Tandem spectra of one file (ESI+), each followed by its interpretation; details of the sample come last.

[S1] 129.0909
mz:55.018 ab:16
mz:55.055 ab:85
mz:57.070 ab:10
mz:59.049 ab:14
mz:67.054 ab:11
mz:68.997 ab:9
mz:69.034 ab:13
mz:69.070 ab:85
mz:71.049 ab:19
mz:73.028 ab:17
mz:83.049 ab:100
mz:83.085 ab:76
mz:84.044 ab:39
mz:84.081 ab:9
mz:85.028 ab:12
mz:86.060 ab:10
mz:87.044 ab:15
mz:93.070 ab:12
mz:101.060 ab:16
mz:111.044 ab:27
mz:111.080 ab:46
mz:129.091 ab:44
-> Ion C7H13O2+, likely [M+H]+ of C7H12O2; structure open. Retention time: 6 s.
Fragment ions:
- m/z 129.091 C7H13O2+ (precursor)
- m/z 111.080 C7H11O+
- m/z 101.060 C5H9O2+
- m/z 93.070 C7H9+
- m/z 87.044 C4H7O2+
- m/z 85.028 C4H5O2+
- m/z 83.085 C6H11+
- m/z 83.049 C5H7O+
- m/z 73.028 C3H5O2+
- m/z 71.049 C4H7O+
- m/z 69.070 C5H9+
- m/z 69.034 C4H5O+
- m/z 67.054 C5H7+
- m/z 59.049 C3H7O+
- m/z 57.070 C4H9+
- m/z 55.055 C4H7+
- m/z 55.018 C3H3O+

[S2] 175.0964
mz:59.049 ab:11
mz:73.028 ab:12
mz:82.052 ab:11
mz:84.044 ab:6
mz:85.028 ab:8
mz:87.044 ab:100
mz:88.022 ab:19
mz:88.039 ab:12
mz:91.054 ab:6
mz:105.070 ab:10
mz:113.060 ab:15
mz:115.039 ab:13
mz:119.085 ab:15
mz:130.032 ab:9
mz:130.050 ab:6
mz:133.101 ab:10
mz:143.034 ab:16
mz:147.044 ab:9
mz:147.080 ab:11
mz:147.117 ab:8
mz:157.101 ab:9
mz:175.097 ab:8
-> Tentative composition C8H15O4+. Retention time: 10 s.
Fragment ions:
- m/z 175.097 C8H15O4+ (precursor)
- m/z 115.039 C5H7O3+
- m/z 113.060 C6H9O2+
- m/z 91.054 C7H7+
- m/z 87.044 C4H7O2+
- m/z 85.028 C4H5O2+
- m/z 73.028 C3H5O2+
- m/z 59.049 C3H7O+

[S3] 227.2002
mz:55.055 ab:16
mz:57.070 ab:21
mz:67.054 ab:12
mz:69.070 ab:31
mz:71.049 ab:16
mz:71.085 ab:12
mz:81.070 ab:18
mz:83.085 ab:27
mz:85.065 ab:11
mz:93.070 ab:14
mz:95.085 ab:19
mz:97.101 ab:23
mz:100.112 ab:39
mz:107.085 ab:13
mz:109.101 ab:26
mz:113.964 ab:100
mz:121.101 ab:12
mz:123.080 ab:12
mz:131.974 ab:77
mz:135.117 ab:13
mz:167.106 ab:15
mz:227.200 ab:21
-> Ion C14H27O2+, likely [M+H]+ of C14H26O2; structure open. Retention time: 7 s.
Fragment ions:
- m/z 227.200 C14H27O2+ (precursor)
- m/z 123.080 C8H11O+
- m/z 121.101 C9H13+
- m/z 109.101 C8H13+
- m/z 107.085 C8H11+
- m/z 97.101 C7H13+
- m/z 95.085 C7H11+
- m/z 93.070 C7H9+
- m/z 85.065 C5H9O+
- m/z 83.085 C6H11+
- m/z 81.070 C6H9+
- m/z 71.085 C5H11+
- m/z 71.049 C4H7O+
- m/z 69.070 C5H9+
- m/z 67.054 C5H7+
- m/z 57.070 C4H9+
- m/z 55.055 C4H7+

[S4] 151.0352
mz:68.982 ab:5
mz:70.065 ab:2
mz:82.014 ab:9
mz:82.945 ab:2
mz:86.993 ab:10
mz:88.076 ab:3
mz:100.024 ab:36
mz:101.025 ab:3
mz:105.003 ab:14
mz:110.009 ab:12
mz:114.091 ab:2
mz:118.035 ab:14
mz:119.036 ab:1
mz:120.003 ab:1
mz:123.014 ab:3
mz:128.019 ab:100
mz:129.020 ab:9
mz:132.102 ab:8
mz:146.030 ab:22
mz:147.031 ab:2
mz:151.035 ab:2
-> Likely magnesium adduct ion: MgC5H7N2O2+. Retention time: 15 s.

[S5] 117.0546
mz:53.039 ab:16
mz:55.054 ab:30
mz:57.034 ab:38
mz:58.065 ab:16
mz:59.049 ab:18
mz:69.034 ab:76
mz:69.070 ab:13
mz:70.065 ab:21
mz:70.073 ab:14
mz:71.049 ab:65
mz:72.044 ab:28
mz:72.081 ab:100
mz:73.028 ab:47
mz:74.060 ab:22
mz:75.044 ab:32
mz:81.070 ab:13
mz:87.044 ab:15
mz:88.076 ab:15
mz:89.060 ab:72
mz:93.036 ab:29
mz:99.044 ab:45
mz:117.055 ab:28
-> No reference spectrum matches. Formula: undetermined. Neutral losses: H2O to 99.044, CO to 89.060, CH2O2 to 71.049, C2H4O2 to 57.034. Fragments with one fitting formula: 99.044 C5H7O2+, 89.060 C4H9O2+, 87.044 C4H7O2+, 75.044 C3H7O2+, 73.028 C3H5O2+, 72.044 C3H6NO+, 71.049 C4H7O+, 69.070 C5H9+, 69.034 C4H5O+, 59.049 C3H7O+, 57.034 C3H5O+, 55.054 C4H7+, 53.039 C4H5+. Possible markers: 89.060 (polyethylene glycol unit). Retention time: 5 s.

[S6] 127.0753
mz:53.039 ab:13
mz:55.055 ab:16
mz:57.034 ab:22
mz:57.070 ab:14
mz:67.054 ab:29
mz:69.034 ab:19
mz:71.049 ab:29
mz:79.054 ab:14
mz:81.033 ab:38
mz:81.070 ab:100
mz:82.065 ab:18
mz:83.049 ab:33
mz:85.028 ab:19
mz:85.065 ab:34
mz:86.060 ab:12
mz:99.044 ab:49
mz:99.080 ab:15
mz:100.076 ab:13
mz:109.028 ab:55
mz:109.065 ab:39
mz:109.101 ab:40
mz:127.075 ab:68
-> Ion C7H11O2+, likely [M+H]+ of C7H10O2; structure open. Retention time: 12 s.
Fragment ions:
- m/z 127.075 C7H11O2+ (precursor)
- m/z 109.065 C7H9O+
- m/z 99.080 C6H11O+
- m/z 99.044 C5H7O2+
- m/z 85.065 C5H9O+
- m/z 85.028 C4H5O2+
- m/z 83.049 C5H7O+
- m/z 81.070 C6H9+
- m/z 81.033 C5H5O+
- m/z 79.054 C6H7+
- m/z 71.049 C4H7O+
- m/z 69.034 C4H5O+
- m/z 67.054 C5H7+
- m/z 57.070 C4H9+
- m/z 57.034 C3H5O+
- m/z 55.055 C4H7+
- m/z 53.039 C4H5+

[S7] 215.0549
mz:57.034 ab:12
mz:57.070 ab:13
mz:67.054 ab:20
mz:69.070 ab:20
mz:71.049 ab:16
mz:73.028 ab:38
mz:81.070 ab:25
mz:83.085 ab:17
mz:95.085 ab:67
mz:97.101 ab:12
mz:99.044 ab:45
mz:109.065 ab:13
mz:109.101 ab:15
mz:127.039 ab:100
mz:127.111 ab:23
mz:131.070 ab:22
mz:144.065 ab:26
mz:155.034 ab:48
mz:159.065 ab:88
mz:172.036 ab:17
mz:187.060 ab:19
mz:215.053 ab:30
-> Ion C9H11O6+, likely [M+H]+ of C9H10O6; structure open. Retention time: 8 s.
Fragment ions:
- m/z 215.053 C9H11O6+ (precursor)
- m/z 187.060 C8H11O5+
- m/z 172.036 C7H8O5+•
- m/z 159.065 C7H11O4+
- m/z 155.034 C7H7O4+
- m/z 131.070 C6H11O3+
- m/z 127.039 C6H7O3+
- m/z 109.065 C7H9O+
- m/z 99.044 C5H7O2+
- m/z 83.085 C6H11+
- m/z 81.070 C6H9+
- m/z 73.028 C3H5O2+
- m/z 71.049 C4H7O+
- m/z 69.070 C5H9+
- m/z 67.054 C5H7+
- m/z 57.034 C3H5O+

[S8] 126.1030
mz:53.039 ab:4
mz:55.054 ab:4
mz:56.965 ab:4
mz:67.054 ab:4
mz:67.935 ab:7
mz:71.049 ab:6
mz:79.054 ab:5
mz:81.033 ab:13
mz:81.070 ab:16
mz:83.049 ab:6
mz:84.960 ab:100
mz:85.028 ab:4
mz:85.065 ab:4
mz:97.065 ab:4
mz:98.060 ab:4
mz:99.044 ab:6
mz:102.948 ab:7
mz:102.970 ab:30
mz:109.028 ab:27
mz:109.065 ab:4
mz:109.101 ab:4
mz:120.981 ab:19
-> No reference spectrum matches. Formula: undetermined. Fragments with one fitting formula: 83.049 C5H7O+, 81.070 C6H9+, 79.054 C6H7+, 71.049 C4H7O+. Retention time: 13 s.

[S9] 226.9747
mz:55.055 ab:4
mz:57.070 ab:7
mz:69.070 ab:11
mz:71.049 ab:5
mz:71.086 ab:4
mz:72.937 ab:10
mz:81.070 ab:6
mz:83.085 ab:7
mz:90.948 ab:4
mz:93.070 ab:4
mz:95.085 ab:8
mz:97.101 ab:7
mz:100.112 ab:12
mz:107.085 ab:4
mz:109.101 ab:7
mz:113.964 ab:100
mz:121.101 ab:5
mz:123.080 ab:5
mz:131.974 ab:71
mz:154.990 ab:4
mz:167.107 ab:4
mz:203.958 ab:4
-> Likely iron adduct ion: FeC6H7N2O4+. Retention time: 9 s.

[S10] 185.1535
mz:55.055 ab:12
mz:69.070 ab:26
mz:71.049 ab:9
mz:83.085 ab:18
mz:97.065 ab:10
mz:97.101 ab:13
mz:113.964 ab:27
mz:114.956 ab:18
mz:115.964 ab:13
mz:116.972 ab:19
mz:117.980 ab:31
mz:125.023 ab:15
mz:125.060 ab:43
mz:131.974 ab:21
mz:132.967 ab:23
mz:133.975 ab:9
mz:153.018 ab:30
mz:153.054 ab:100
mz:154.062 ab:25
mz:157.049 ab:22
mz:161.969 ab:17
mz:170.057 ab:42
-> Ion C11H21O2+, likely [M+H]+ of C11H20O2; structure open. Some main peaks are unassigned, so the spectrum may be mixed. Retention time: 8 s.

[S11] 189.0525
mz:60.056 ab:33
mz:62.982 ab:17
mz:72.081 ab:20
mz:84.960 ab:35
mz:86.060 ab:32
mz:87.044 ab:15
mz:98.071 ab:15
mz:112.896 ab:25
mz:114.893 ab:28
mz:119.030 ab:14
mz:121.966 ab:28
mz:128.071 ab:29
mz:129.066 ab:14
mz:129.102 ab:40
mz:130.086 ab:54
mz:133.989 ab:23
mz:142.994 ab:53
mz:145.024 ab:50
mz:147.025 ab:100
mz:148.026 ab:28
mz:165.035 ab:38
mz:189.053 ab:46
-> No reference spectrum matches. Formula: undetermined. Fragments with one fitting formula: 129.066 C5H9N2O2+, 98.071 C4H8N3+, 87.044 C4H7O2+, 86.060 C4H8NO+, 72.081 C4H10N+. Retention time: 17 s.

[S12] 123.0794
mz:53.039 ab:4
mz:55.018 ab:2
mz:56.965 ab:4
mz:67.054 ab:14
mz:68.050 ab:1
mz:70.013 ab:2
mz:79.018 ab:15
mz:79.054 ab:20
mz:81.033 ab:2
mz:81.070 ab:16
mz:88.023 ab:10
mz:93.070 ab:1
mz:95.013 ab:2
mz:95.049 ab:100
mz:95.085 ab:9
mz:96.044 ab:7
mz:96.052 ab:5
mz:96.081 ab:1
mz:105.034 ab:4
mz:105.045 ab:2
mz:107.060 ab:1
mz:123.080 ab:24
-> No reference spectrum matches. Formula: undetermined. Neutral losses: C2H4 to 95.049, C2H2O to 81.070. Fragments with one fitting formula: 95.085 C7H11+, 95.049 C6H7O+, 81.070 C6H9+, 79.054 C6H7+, 79.018 C5H3O+, 67.054 C5H7+. Retention time: 13 s.

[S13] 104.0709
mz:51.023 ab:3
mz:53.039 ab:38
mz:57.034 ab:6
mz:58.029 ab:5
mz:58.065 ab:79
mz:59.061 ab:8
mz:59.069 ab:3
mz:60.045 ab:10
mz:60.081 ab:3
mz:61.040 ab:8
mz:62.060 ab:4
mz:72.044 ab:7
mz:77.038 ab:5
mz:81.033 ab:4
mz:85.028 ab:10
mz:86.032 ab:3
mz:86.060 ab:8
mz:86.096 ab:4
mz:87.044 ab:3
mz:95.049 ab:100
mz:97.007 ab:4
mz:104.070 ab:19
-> Tentative composition C4H10NO2+. Retention time: 14 s.

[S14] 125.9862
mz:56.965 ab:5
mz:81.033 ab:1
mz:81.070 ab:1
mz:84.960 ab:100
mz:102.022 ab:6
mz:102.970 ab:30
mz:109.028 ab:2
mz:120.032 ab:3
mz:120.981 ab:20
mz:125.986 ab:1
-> Likely calcium adduct ion: CaC3H4NO2+. Retention time: 14 s.

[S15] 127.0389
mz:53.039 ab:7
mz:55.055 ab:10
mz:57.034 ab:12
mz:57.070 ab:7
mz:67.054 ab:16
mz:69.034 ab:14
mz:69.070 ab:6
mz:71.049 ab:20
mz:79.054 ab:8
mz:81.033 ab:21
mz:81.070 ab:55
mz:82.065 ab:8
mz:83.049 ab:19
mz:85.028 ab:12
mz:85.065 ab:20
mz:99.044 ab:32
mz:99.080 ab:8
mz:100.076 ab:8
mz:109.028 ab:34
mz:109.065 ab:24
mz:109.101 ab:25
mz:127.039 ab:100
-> The ion is C6H7O3+. Retention time: 7 s.
Fragment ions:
- m/z 127.039 C6H7O3+ (precursor)
- m/z 109.028 C6H5O2+
- m/z 99.044 C5H7O2+
- m/z 85.028 C4H5O2+
- m/z 83.049 C5H7O+
- m/z 81.033 C5H5O+
- m/z 71.049 C4H7O+
- m/z 69.034 C4H5O+
- m/z 57.034 C3H5O+
- m/z 55.055 C4H7+
- m/z 53.039 C4H5+

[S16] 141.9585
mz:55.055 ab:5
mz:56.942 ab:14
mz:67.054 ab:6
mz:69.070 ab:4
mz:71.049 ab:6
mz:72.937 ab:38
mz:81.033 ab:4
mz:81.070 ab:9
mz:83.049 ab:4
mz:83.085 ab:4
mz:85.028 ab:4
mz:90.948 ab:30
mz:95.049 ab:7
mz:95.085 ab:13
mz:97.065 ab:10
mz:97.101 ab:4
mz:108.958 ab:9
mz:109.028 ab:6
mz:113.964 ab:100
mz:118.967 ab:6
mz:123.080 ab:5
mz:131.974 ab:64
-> Reads as inorganic or metal-containing ion. Retention time: 9 s.

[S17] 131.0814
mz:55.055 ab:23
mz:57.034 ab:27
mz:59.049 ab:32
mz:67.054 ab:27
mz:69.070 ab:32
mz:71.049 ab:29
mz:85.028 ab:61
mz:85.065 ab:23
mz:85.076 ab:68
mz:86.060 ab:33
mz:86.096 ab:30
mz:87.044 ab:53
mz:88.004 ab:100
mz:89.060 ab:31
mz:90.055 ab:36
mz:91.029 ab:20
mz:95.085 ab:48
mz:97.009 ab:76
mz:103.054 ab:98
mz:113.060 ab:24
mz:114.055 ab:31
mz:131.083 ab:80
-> The ion is C5H11N2O2+. Retention time: 5 s.

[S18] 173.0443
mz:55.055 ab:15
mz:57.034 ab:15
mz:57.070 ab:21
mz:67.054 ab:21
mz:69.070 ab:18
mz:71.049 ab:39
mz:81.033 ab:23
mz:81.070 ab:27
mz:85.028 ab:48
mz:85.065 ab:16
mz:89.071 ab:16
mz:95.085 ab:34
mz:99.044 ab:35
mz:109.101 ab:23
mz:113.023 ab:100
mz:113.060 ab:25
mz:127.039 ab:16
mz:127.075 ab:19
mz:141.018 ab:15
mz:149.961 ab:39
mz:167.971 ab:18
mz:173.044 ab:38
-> Tentative composition C7H9O5+. Retention time: 9 s.
Fragment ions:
- m/z 173.044 C7H9O5+ (precursor)
- m/z 141.018 C6H5O4+
- m/z 127.039 C6H7O3+
- m/z 113.023 C5H5O3+
- m/z 99.044 C5H7O2+
- m/z 85.065 C5H9O+
- m/z 85.028 C4H5O2+
- m/z 81.033 C5H5O+
- m/z 71.049 C4H7O+
- m/z 67.054 C5H7+
- m/z 57.070 C4H9+
- m/z 57.034 C3H5O+
- m/z 55.055 C4H7+

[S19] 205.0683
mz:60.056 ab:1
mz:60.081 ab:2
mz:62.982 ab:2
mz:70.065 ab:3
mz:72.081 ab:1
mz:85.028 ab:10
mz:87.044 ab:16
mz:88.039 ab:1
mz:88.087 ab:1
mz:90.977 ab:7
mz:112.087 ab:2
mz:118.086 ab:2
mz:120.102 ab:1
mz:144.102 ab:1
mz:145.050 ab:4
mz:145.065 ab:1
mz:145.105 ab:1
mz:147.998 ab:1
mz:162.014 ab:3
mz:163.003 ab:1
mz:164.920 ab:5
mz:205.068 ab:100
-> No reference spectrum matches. Formula: undetermined. Fragments with one fitting formula: 112.087 C5H10N3+, 88.039 C3H6NO2+, 70.065 C4H8N+. Possible markers: 70.065 (proline immonium). Retention time: 16 s.

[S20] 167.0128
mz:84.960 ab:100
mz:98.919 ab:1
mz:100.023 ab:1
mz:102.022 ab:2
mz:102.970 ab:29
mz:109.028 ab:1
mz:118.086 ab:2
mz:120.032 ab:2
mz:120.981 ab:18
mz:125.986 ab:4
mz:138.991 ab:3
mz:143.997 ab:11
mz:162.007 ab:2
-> Reads as inorganic or metal-containing ion. Retention time: 15 s.

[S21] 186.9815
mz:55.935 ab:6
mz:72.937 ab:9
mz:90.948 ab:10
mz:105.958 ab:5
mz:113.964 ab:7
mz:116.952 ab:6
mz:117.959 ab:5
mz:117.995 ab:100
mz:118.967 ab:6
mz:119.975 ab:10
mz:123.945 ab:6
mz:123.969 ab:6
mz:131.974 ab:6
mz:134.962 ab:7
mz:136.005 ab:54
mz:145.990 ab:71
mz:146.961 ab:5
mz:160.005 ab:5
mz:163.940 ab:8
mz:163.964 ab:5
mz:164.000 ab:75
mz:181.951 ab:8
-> Reads as inorganic or metal-containing ion. Retention time: 13 s.

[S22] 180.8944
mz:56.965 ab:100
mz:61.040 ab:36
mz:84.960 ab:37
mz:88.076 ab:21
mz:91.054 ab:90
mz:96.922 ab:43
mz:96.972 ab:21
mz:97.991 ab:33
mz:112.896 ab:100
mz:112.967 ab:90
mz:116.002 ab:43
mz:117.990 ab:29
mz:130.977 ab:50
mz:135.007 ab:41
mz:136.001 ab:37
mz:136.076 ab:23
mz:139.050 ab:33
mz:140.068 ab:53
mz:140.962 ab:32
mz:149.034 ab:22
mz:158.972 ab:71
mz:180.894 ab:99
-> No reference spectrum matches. Formula: undetermined. Retention time: 17 s.

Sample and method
Source given for the study: built environment
Acquired on: Q Exactive
Sample metadata: surface location: stair_handrail; method: C18 positive ESI Q Exactive Plus; setting: research building; material: metal surface swab; extract: 50% ethanol
Data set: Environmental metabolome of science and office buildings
Tags: built environment
